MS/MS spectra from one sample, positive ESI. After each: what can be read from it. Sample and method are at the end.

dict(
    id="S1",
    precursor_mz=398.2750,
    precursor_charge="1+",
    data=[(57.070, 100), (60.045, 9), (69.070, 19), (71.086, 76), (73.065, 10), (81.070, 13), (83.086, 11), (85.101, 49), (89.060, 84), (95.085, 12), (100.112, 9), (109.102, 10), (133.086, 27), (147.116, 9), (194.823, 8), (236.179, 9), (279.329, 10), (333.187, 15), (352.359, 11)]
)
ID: By mass alone: 133.086 C6H13O3+, 109.102 C8H13+, 95.085 C7H11+, 89.060 C4H9O2+, 85.101 C6H13+, 83.086 C6H11+, 81.070 C6H9+, 71.086 C5H11+. Commonly read as 133.086 (polyethylene glycol unit), 89.060 (polyethylene glycol unit), though other structures fit. No confident formula. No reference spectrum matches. tR 7.2 min.

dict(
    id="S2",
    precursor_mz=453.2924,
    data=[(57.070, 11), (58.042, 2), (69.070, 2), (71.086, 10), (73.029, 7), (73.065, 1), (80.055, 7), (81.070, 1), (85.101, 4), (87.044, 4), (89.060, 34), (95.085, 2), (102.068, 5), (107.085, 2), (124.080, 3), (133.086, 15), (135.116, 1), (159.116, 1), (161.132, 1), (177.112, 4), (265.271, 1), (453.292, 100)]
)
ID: By mass alone: 133.086 C6H13O3+, 107.085 C8H11+, 89.060 C4H9O2+, 87.044 C4H7O2+, 85.101 C6H13+, 73.029 C3H5O2+, 71.086 C5H11+, 57.070 C4H9+. Commonly read as 133.086 (polyethylene glycol unit), 89.060 (polyethylene glycol unit), though other structures fit. No confident formula. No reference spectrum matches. tR 7.1 min.

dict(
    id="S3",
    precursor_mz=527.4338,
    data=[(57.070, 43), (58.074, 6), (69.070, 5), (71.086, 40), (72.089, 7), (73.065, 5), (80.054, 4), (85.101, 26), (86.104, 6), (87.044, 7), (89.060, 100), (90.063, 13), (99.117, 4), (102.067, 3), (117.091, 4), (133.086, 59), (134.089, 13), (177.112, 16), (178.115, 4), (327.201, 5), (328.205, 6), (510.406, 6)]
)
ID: Ion C27H60NO8+, likely [M+NH4]+ of C27H56O8; structure open. What was isolated is the M+1 isotope of that ion. tR 7.0 min.

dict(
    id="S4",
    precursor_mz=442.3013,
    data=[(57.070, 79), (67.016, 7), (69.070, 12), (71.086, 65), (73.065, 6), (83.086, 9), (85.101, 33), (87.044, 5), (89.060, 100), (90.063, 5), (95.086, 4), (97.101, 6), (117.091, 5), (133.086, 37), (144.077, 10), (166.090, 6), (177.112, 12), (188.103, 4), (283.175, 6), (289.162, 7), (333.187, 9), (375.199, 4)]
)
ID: By mass alone: 133.086 C6H13O3+, 89.060 C4H9O2+, 85.101 C6H13+, 83.086 C6H11+, 71.086 C5H11+, 69.070 C5H9+, 57.070 C4H9+. Commonly read as 133.086 (polyethylene glycol unit), 89.060 (polyethylene glycol unit), though other structures fit. Candidate ion formulas, none certain: C20H44NO9+ (score 0.64, explains 77%). Top candidate: [M+NH4]+ of C20H40O9. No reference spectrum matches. tR 7.1 min.

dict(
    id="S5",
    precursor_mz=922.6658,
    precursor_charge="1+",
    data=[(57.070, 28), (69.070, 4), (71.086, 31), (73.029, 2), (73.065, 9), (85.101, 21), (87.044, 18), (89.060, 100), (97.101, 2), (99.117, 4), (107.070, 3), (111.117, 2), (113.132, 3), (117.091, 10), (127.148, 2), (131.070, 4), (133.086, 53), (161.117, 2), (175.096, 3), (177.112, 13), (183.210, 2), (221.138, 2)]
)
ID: Tentatively CCCCCCCCCCCCCOCCOCCOCCOCCOCCOCCOCCOCCOCCOCCOCCOCCOCCOCCOCCOCCO or a related isomer (C45H92O17, [M+NH4]+). tR 7.0 min.
Possible structures for C45H92O17 [M+NH4]+ (probability): CCCCCCCCCCCCCOCCOCCOCCOCCOCCOCCOCCOCCOCCOCCOCCOCCOCCOCCOCCOCCO 0.33 | CC(C)CCCCCCCCCCOCCOCCOCCOCCOCCOCCOCCOCCOCCOCCOCCOCCOCCOCCOCCOCCO 0.09 | not listed 0.58

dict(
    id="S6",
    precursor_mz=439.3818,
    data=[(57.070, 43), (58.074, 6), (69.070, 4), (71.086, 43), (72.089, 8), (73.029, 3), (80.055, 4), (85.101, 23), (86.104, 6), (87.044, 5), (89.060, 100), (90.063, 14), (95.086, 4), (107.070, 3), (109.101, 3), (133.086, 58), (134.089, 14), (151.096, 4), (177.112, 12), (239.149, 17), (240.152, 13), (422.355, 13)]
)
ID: Neutral losses: NH3 to 422.355. Ion C23H52NO6+, likely [M+NH4]+ of C23H48O6; structure open. Class: Organooxygen compounds. What was isolated is the M+1 isotope of that ion. tR 7.1 min.

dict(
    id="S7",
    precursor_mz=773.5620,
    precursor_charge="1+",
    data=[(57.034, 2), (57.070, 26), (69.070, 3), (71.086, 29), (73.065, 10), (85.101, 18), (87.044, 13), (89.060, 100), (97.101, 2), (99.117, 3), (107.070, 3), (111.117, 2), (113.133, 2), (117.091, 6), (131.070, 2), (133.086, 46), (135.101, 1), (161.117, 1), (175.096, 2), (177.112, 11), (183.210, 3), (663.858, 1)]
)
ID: Best ion formula, uncertain: C39H81O14+. tR 7.2 min.

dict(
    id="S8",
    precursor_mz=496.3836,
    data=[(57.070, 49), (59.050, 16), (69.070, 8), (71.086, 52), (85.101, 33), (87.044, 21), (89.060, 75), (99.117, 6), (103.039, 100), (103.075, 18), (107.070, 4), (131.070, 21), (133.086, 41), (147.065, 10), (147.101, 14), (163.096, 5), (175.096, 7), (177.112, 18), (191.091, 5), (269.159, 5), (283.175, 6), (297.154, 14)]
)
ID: Tentatively CCCCCCCCCCCCCOCCOCCOCCOCCOCCOCC(=O)O or a related isomer (C25H50O8, [M+NH4]+). Class: Carboxylic acids and derivatives. tR 7.3 min.
Possible structures for C25H50O8 [M+NH4]+ (probability): CCCCCCCCCCCCCOCCOCCOCCOCCOCCOCC(=O)O 0.60 | not listed 0.40

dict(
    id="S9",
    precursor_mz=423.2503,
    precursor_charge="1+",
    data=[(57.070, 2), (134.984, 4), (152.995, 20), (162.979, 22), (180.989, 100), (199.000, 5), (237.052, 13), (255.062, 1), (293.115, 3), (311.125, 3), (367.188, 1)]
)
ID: Tentatively dibutyl 2-dibutoxyphosphorylbutanedioate, CCCCOC(=O)CC(C(=O)OCCCC)P(=O)(OCCCC)OCCCC (C20H39O7P, [M+H]+). tR 7.3 min.
Possible structures for C20H39O7P [M+H]+ (probability): dibutyl 2-dibutoxyphosphorylbutanedioate, CCCCOC(=O)CC(C(=O)OCCCC)P(=O)(OCCCC)OCCCC 0.63 | not listed 0.37

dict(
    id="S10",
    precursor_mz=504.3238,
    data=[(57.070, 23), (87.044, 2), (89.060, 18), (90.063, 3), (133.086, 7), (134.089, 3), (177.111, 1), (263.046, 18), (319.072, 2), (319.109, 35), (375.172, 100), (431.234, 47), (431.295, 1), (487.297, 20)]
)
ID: Neutral losses: NH3 to 487.297. Tentatively CC(C)(C)c1cc2c(c(C(C)(C)C)c1)OP(=O)(O)Oc1c(cc(C(C)(C)C)cc1C(C)(C)C)C2 (C29H43O4P, [M+NH4]+). tR 7.2 min.
Possible structures for C29H43O4P [M+NH4]+ (probability): CC(C)(C)c1cc2c(c(C(C)(C)C)c1)OP(=O)(O)Oc1c(cc(C(C)(C)C)cc1C(C)(C)C)C2 0.61 | not listed 0.39

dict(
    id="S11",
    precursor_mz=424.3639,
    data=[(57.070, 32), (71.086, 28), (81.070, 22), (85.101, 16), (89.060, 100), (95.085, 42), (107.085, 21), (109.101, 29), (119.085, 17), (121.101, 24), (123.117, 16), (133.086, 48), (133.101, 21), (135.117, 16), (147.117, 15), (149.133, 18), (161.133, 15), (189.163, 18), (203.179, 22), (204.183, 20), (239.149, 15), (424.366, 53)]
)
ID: By mass alone: 133.086 C6H13O3+, 109.101 C8H13+, 107.085 C8H11+, 95.085 C7H11+, 89.060 C4H9O2+, 81.070 C6H9+, 71.086 C5H11+, 57.070 C4H9+. Commonly read as 133.086 (polyethylene glycol unit), 89.060 (polyethylene glycol unit), though other structures fit. No confident formula. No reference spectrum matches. tR 7.2 min.

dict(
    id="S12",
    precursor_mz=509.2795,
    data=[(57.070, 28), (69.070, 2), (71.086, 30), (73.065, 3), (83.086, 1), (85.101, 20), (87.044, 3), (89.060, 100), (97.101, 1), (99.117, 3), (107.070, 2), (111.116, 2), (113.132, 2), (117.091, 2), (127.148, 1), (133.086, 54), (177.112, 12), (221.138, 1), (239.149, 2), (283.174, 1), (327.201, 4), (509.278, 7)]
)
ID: Best ion formula, uncertain: C29H43NaO4P+. This ion alone may not settle the call. tR 7.2 min.

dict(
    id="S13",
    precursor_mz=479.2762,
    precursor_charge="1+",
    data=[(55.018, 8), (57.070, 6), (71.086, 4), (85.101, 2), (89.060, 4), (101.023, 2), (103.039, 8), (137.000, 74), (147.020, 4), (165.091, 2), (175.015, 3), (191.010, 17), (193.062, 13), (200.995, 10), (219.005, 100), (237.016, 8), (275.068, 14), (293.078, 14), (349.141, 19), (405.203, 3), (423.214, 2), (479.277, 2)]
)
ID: Best ion formula, uncertain: C28H40NaO5+. A better scan would help confirm this. tR 7.2 min.

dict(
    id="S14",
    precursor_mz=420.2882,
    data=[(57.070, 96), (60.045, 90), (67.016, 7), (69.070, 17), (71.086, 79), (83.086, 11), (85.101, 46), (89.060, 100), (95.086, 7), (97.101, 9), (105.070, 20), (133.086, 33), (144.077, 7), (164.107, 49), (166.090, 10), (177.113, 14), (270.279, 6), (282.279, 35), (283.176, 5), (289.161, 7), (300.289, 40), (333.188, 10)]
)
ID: By mass alone: 164.107 C10H14NO+, 133.086 C6H13O3+, 105.070 C8H9+, 89.060 C4H9O2+, 85.101 C6H13+, 71.086 C5H11+, 60.045 C2H6NO+, 57.070 C4H9+. Commonly read as 133.086 (polyethylene glycol unit), 89.060 (polyethylene glycol unit), though other structures fit. Candidate ion formulas, none certain: C20H42N3O4S+ (score 0.18, explains 92%). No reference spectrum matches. tR 7.1 min.

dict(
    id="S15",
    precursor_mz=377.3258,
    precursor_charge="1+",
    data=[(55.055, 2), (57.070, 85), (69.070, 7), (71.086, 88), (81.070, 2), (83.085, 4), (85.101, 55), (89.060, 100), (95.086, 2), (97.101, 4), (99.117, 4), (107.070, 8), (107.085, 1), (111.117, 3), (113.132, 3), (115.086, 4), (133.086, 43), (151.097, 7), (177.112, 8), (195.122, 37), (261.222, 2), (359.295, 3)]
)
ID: Tentatively 2-[2-[2-(2-tridecoxyethoxy)ethoxy]ethoxy]ethanol, CCCCCCCCCCCCCOCCOCCOCCOCCO or a related isomer (C21H44O5, [M+H]+). tR 7.1 min.
Possible structures for C21H44O5 [M+H]+ (probability): 2-[2-[2-(2-tridecoxyethoxy)ethoxy]ethoxy]ethanol, CCCCCCCCCCCCCOCCOCCOCCOCCO 0.58 | not listed 0.42

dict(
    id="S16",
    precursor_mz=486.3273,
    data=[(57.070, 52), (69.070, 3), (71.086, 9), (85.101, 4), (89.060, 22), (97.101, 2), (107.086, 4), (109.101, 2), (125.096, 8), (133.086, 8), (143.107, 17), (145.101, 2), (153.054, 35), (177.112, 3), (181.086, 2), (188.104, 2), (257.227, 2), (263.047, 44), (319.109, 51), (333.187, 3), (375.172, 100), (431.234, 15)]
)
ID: Best ion formula, uncertain: C22H48NO10+. This spectrum alone may not be enough to confirm it. tR 7.2 min.

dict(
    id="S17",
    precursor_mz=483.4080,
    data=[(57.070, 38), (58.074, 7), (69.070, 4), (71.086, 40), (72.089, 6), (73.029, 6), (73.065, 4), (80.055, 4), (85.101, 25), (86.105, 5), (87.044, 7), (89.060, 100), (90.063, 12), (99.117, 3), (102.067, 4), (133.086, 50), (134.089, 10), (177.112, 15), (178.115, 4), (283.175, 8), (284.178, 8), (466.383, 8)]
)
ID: Ion C25H56NO7+, likely [M+NH4]+ of C25H52O7; structure open. What was isolated is the M+1 isotope of that ion. tR 7.1 min.

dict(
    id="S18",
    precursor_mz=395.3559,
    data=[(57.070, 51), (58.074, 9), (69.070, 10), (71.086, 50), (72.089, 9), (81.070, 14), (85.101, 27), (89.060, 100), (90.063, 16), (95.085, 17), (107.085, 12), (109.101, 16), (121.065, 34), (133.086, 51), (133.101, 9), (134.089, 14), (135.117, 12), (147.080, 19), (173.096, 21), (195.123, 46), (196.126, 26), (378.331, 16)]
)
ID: Ion C21H48NO5+, likely [M+NH4]+ of C21H44O5; structure open. What was isolated is the M+1 isotope of that ion. tR 7.2 min.

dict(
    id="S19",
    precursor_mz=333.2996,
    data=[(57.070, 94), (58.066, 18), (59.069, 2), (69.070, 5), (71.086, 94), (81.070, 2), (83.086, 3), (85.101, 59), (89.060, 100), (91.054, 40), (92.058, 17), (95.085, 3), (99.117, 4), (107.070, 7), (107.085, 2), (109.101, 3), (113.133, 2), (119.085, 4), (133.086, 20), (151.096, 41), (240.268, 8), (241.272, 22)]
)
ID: Tentatively 2-[2-(2-tridecoxyethoxy)ethoxy]ethanol, CCCCCCCCCCCCCOCCOCCOCCO or a related isomer (C19H40O4, [M+H]+). Class: Organooxygen compounds. tR 7.1 min.
Possible structures for C19H40O4 [M+H]+ (probability): 2-[2-(2-tridecoxyethoxy)ethoxy]ethanol, CCCCCCCCCCCCCOCCOCCOCCO 0.57 | 2-[2-[2-(11-methyldodecoxy)ethoxy]ethoxy]ethanol, CC(C)CCCCCCCCCCOCCOCCOCCO 0.06 | not listed 0.37

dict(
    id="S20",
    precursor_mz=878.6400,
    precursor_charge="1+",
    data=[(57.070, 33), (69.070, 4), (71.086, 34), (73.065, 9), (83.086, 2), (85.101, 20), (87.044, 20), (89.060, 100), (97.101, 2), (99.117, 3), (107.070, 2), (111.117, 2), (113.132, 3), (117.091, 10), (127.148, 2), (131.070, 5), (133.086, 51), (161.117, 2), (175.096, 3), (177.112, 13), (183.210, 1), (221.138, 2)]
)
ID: Tentatively CCCCCCCCCCCCCOCCOCCOCCOCCOCCOCCOCCOCCOCCOCCOCCOCCOCCOCCOCCO or a related isomer (C43H88O16, [M+NH4]+). Class: Organooxygen compounds. tR 7.0 min.
Possible structures for C43H88O16 [M+NH4]+ (probability): CCCCCCCCCCCCCOCCOCCOCCOCCOCCOCCOCCOCCOCCOCCOCCOCCOCCOCCOCCO 0.28 | CC(C)CCCCCCCCCCOCCOCCOCCOCCOCCOCCOCCOCCOCCOCCOCCOCCOCCOCCOCCO 0.07 | not listed 0.65

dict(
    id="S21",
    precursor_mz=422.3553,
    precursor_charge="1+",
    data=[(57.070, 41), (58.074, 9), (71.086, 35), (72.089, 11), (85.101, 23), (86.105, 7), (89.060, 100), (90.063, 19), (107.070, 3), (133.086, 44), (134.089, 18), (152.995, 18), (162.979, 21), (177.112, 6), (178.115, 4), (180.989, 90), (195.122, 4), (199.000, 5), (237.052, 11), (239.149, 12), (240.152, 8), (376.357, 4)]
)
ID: Ion C23H49O6+, likely [M+H]+ of C23H48O6; structure open. Class: Organooxygen compounds. What was isolated is the M+1 isotope of that ion. tR 7.2 min.

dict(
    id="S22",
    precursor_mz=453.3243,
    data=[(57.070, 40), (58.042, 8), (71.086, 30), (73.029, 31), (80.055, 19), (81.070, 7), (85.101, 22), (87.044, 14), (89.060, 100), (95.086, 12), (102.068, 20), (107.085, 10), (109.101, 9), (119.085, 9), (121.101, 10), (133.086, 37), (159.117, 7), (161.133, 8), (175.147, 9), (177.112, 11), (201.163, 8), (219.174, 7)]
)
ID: By mass alone: 133.086 C6H13O3+, 95.086 C7H11+, 89.060 C4H9O2+, 87.044 C4H7O2+, 85.101 C6H13+, 73.029 C3H5O2+, 71.086 C5H11+, 57.070 C4H9+. Commonly read as 133.086 (polyethylene glycol unit), 89.060 (polyethylene glycol unit), though other structures fit. Candidate ion formulas, none certain: C23H49O6S+ (score 0.12, explains 91%). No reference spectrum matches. tR 7.1 min.

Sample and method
Source given for the study: environmental samples
Mass spectrometer: Q Exactive
Method: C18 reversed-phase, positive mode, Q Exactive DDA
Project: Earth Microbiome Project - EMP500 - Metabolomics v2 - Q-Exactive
